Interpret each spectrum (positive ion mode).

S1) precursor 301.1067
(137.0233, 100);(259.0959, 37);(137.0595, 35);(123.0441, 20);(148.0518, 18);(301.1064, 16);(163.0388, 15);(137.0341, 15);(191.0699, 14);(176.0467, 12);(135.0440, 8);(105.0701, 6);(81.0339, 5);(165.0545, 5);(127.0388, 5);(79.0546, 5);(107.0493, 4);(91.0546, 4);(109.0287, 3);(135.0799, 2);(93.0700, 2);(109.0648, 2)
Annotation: Likely formula C17H16O5 ([M+H]+, ion C17H17O5+). CE 27.5.
Ranked candidates for C17H16O5 [M+H]+: 16% COc1ccc(C=CC(=O)c2ccc(O)c(O)c2)c(OC)c1 | 3% COc1cccc(C=CC(=O)c2ccc(O)c(O)c2)c1OC | 81% something else
Peaks: 301.1064 precursor | 259.0959 C15H15O4+ | 191.0699 C11H11O3+ | 176.0467 C10H8O3+• | 165.0545 C9H9O3+ | 163.0388 C9H7O3+ | 148.0518 C9H8O2+• | 137.0595 C8H9O2+ | 137.0233 C7H5O3+ | 135.0440 C8H7O2+ | 127.0388 C6H7O3+ | 123.0441 C7H7O2+ | 105.0701 C8H9+ | 81.0339 C5H5O+ | 79.0546 C6H7+

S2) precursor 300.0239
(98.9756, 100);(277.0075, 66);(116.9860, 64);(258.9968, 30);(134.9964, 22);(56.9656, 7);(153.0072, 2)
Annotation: Probably not a sample metabolite as such: calcium adduct ion, CaC6H14NO10+. CE 27.5.

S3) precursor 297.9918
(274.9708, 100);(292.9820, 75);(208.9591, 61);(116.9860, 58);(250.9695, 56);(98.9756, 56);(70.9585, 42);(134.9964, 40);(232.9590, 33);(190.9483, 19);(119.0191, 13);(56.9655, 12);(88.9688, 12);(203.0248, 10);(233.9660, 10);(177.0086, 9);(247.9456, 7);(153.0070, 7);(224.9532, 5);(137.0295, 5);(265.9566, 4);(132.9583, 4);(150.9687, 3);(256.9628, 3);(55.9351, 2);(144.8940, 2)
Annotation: Reads as inorganic or metal-containing ion. CE 27.5.

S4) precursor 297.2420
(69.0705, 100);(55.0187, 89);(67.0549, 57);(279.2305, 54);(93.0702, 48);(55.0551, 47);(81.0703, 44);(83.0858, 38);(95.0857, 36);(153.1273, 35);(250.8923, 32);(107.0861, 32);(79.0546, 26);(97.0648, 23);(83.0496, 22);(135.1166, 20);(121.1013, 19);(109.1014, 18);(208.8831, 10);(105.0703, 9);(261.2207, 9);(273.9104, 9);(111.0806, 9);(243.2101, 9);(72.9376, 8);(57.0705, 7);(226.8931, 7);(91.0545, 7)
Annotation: Tentatively the lipid FA 18:2;O (C18H32O3, [M+H]+). CE 27.5.
Peaks: 261.2207 C18H29O+ | 243.2101 C18H27+ | 153.1273 C10H17O+ | 135.1166 C10H15+ | 121.1013 C9H13+ | 111.0806 C7H11O+ | 109.1014 C8H13+ | 107.0861 C8H11+ | 105.0703 C8H9+ | 97.0648 C6H9O+ | 95.0857 C7H11+ | 93.0702 C7H9+ | 91.0545 C7H7+ | 83.0858 C6H11+ | 83.0496 C5H7O+ | 81.0703 C6H9+ | 79.0546 C6H7+ | 69.0705 C5H9+ | 67.0549 C5H7+ | 57.0705 C4H9+ | 55.0551 C4H7+ | 55.0187 C3H3O+

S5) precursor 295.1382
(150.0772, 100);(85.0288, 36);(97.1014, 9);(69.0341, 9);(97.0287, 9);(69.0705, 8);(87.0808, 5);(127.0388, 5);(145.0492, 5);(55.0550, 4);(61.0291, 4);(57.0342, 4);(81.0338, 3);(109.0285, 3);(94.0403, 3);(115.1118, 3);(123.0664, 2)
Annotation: Likely formula C12H22O8 ([M+H]+, ion C12H23O8+). Much of the strong signal is not assigned to this ion. CE 27.5.

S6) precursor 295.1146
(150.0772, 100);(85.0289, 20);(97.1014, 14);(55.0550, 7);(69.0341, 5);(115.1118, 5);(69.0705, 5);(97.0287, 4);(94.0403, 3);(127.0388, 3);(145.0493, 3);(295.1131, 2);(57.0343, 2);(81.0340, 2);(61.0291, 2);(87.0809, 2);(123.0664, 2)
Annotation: By mass alone: 97.1014 C7H13+, 85.0289 C4H5O2+, 69.0341 C4H5O+, 55.0550 C4H7+. No formula scored well. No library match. CE 27.5.

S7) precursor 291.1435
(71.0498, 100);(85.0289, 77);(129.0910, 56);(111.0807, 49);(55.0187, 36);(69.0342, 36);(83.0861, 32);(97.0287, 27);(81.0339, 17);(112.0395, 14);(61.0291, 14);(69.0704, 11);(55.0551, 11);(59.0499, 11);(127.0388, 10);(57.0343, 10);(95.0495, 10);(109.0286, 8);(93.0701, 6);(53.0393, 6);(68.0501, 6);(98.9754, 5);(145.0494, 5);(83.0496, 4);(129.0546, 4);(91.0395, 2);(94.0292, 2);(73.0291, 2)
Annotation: Likely formula C13H22O7 ([M+H]+, ion C13H23O7+). CE 27.5.
Peaks: 145.0494 C6H9O4+ | 129.0910 C7H13O2+ | 127.0388 C6H7O3+ | 111.0807 C7H11O+ | 109.0286 C6H5O2+ | 97.0287 C5H5O2+ | 95.0495 C6H7O+ | 93.0701 C7H9+ | 85.0289 C4H5O2+ | 83.0861 C6H11+ | 83.0496 C5H7O+ | 81.0339 C5H5O+ | 71.0498 C4H7O+ | 69.0704 C5H9+ | 69.0342 C4H5O+ | 61.0291 C2H5O2+ | 59.0499 C3H7O+ | 57.0343 C3H5O+ | 55.0551 C4H7+ | 55.0187 C3H3O+ | 53.0393 C4H5+

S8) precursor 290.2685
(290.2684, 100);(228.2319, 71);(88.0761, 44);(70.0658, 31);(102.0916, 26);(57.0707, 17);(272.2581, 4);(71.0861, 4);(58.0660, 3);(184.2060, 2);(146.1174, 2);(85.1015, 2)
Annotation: Tentatively 2-[decyl-[2-(2-hydroxyethoxy)ethyl]amino]ethanol, CCCCCCCCCCN(CCO)CCOCCO or a related isomer (C16H35NO3, [M+H]+). Likely class: Organonitrogen compounds. CE 27.5.
Ranked candidates for C16H35NO3 [M+H]+: 69% 2-[decyl-[2-(2-hydroxyethoxy)ethyl]amino]ethanol, CCCCCCCCCCN(CCO)CCOCCO | 31% something else
Peaks: 290.2684 precursor | 272.2581 C16H34NO2+ | 228.2319 C14H30NO+ | 102.0916 C5H12NO+ | 88.0761 C4H10NO+ | 71.0861 C5H11+ | 70.0658 C4H8N+ | 58.0660 C3H8N+ | 57.0707 C4H9+

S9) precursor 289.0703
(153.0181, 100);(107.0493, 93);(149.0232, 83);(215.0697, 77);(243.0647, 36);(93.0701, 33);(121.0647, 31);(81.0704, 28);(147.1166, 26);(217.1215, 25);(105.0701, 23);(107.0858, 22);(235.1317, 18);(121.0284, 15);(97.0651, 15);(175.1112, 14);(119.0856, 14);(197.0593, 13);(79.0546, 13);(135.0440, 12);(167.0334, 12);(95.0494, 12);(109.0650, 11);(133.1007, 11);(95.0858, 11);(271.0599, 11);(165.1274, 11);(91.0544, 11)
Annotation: [M+H]+ of C15H12O6; best candidate, uncertain: Dihydrokaempferol, O=C1c2c(O)cc(O)cc2OC(c2ccc(O)cc2)C1O. CE 27.5.
Ranked candidates for C15H12O6 [M+H]+: 52% Dihydrokaempferol, O=C1c2c(O)cc(O)cc2OC(c2ccc(O)cc2)C1O | 48% something else
Peaks: 271.0599 C15H11O5+ | 243.0647 C14H11O4+ | 215.0697 C13H11O3+ | 197.0593 C13H9O2+ | 167.0334 C8H7O4+ | 153.0181 C7H5O4+ | 149.0232 C8H5O3+ | 135.0440 C8H7O2+ | 121.0647 C8H9O+ | 121.0284 C7H5O2+ | 109.0650 C7H9O+ | 107.0493 C7H7O+ | 105.0701 C8H9+ | 95.0494 C6H7O+ | 93.0701 C7H9+ | 91.0544 C7H7+ | 79.0546 C6H7+

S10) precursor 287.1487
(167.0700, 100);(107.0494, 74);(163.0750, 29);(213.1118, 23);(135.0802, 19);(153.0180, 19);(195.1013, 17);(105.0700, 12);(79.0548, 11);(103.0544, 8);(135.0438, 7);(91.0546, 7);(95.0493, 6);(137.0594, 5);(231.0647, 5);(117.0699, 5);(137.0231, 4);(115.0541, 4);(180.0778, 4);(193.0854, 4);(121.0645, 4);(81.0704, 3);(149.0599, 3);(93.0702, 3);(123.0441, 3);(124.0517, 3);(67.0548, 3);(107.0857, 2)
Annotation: Tentatively COc1cc(CCCO)cc(OC)c1OC(CO)CO or a related isomer (C14H22O6, [M+H]+). CE 27.5.
Ranked candidates for C14H22O6 [M+H]+: 37% COc1cc(CCCO)cc(OC)c1OC(CO)CO | 63% something else
Peaks: 213.1118 C11H17O4+ | 195.1013 C11H15O3+ | 167.0700 C9H11O3+ | 153.0180 C7H5O4+ | 137.0594 C8H9O2+ | 137.0231 C7H5O3+ | 135.0802 C9H11O+ | 135.0438 C8H7O2+ | 117.0699 C9H9+ | 107.0494 C7H7O+ | 105.0700 C8H9+ | 103.0544 C8H7+ | 95.0493 C6H7O+ | 91.0546 C7H7+ | 79.0548 C6H7+

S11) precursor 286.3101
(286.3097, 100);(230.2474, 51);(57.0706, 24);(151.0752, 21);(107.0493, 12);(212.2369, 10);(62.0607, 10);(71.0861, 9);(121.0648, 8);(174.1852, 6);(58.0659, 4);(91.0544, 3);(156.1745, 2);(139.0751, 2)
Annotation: Likely formula C18H39NO ([M+H]+, ion C18H40NO+). CE 27.5.
Peaks: 286.3097 precursor | 230.2474 C14H32NO+ | 212.2369 C14H30N+ | 174.1852 C10H24NO+ | 71.0861 C5H11+ | 62.0607 C2H8NO+ | 58.0659 C3H8N+ | 57.0706 C4H9+

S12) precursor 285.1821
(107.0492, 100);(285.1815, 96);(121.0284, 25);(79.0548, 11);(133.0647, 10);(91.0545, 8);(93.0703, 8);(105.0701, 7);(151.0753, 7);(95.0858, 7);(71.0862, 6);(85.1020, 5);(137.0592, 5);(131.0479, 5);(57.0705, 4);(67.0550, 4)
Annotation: By mass alone: 107.0492 C7H7O+, 105.0701 C8H9+, 95.0858 C7H11+, 93.0703 C7H9+, 91.0545 C7H7+, 85.1020 C6H13+, 79.0548 C6H7+, 71.0862 C5H11+. Formula candidates: C17H26NaO2+ (score 0.12, explains 95%). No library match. CE 27.5.

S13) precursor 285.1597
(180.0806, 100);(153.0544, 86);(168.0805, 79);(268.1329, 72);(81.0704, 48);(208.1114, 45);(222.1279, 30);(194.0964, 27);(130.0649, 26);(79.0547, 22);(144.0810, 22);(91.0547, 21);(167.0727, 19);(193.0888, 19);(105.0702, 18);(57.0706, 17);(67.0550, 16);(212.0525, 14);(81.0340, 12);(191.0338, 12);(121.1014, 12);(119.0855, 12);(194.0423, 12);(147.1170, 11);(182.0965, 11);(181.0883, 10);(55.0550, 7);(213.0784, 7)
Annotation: Likely formula C17H20N2O2 ([M+H]+, ion C17H21N2O2+). CE 27.5.
Peaks: 268.1329 C17H18NO2+ | 222.1279 C16H16N+ | 208.1114 C15H14N+ | 194.0964 C14H12N+ | 193.0888 C14H11N+• | 182.0965 C13H12N+ | 180.0806 C13H10N+ | 168.0805 C12H10N+ | 167.0727 C12H9N+• | 147.1170 C11H15+ | 144.0810 C10H10N+ | 130.0649 C9H8N+ | 121.1014 C9H13+ | 119.0855 C9H11+ | 105.0702 C8H9+ | 91.0547 C7H7+ | 81.0704 C6H9+ | 81.0340 C5H5O+ | 79.0547 C6H7+ | 67.0550 C5H7+ | 57.0706 C4H9+ | 55.0550 C4H7+

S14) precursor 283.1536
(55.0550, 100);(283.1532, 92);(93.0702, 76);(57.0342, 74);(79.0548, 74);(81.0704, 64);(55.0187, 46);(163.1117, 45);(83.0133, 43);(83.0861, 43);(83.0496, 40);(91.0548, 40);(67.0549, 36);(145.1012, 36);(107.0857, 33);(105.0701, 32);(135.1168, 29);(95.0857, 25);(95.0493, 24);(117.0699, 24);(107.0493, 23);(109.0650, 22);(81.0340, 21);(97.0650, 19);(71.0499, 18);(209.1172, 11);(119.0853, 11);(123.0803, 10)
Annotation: Likely formula C15H22O5 ([M+H]+, ion C15H23O5+). CE 27.5.
Peaks: 283.1532 precursor | 209.1172 C12H17O3+ | 163.1117 C11H15O+ | 145.1012 C11H13+ | 135.1168 C10H15+ | 123.0803 C8H11O+ | 119.0853 C9H11+ | 117.0699 C9H9+ | 109.0650 C7H9O+ | 107.0857 C8H11+ | 107.0493 C7H7O+ | 105.0701 C8H9+ | 97.0650 C6H9O+ | 95.0857 C7H11+ | 95.0493 C6H7O+ | 93.0702 C7H9+ | 91.0548 C7H7+ | 83.0861 C6H11+ | 83.0496 C5H7O+ | 83.0133 C4H3O2+ | 81.0704 C6H9+ | 81.0340 C5H5O+ | 79.0548 C6H7+ | 71.0499 C4H7O+ | 67.0549 C5H7+ | 57.0342 C3H5O+ | 55.0550 C4H7+ | 55.0187 C3H3O+

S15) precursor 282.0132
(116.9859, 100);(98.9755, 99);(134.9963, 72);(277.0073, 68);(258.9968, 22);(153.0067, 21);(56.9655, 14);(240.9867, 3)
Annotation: Probably not a sample metabolite as such: calcium adduct ion, CaC6H12NO9+. CE 27.5.

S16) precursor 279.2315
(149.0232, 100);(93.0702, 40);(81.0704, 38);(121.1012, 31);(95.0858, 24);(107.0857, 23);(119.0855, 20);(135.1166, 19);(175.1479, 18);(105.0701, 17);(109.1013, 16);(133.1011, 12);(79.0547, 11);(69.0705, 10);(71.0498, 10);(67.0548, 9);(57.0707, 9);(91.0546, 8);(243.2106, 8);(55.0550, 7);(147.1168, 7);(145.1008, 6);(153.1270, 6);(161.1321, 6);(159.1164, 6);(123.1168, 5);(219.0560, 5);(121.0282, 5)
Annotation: Composition C18H31O2+; not identified further. CE 27.5.
Peaks: 243.2106 C18H27+ | 175.1479 C13H19+ | 161.1321 C12H17+ | 153.1270 C10H17O+ | 147.1168 C11H15+ | 145.1008 C11H13+ | 135.1166 C10H15+ | 133.1011 C10H13+ | 123.1168 C9H15+ | 121.1012 C9H13+ | 119.0855 C9H11+ | 109.1013 C8H13+ | 107.0857 C8H11+ | 105.0701 C8H9+ | 95.0858 C7H11+ | 93.0702 C7H9+ | 91.0546 C7H7+ | 81.0704 C6H9+ | 79.0547 C6H7+ | 71.0498 C4H7O+ | 69.0705 C5H9+ | 67.0548 C5H7+ | 57.0707 C4H9+ | 55.0550 C4H7+

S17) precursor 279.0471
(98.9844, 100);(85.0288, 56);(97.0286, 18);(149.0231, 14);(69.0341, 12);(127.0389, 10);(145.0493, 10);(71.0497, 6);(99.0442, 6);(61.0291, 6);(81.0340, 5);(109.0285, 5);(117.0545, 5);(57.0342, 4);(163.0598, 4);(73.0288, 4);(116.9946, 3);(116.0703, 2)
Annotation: [M+H]+ of C6H15O10P; best candidate, uncertain: O=P(O)(O)OC(O)C(O)C(O)C(O)C(O)CO. CE 27.5.
Ranked candidates for C6H15O10P [M+H]+: 54% O=P(O)(O)OC(O)C(O)C(O)C(O)C(O)CO | 46% something else
Peaks: 145.0493 C6H9O4+ | 127.0389 C6H7O3+ | 117.0545 C5H9O3+ | 109.0285 C6H5O2+ | 99.0442 C5H7O2+ | 98.9844 H4O4P+ | 97.0286 C5H5O2+ | 85.0288 C4H5O2+ | 81.0340 C5H5O+ | 71.0497 C4H7O+ | 69.0341 C4H5O+ | 61.0291 C2H5O2+ | 57.0342 C3H5O+

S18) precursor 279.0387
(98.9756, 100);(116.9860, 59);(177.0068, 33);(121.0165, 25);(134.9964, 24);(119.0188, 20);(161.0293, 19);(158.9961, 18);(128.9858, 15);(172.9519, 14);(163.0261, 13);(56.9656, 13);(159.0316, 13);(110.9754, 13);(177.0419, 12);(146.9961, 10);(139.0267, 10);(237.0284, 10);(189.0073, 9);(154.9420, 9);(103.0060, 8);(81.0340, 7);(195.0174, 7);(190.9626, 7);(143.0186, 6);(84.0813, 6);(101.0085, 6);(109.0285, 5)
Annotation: Probably not a sample metabolite as such: calcium adduct ion, CaC8H15O8+. CE 27.5.

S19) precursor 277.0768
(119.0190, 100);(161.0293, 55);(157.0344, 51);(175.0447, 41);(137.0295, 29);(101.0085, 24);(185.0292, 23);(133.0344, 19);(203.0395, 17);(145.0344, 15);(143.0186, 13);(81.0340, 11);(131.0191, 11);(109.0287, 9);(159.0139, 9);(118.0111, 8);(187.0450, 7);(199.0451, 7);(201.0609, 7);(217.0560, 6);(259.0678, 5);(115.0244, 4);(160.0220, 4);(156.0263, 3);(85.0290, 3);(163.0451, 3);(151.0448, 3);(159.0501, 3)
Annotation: Precursor loses C5H8O4 to 145.0344, C6H10O4 to 131.0191. No formula scored well. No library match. CE 27.5.

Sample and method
Organism listed for the study: Cercis glabra
Instrument: Q Exactive
Study: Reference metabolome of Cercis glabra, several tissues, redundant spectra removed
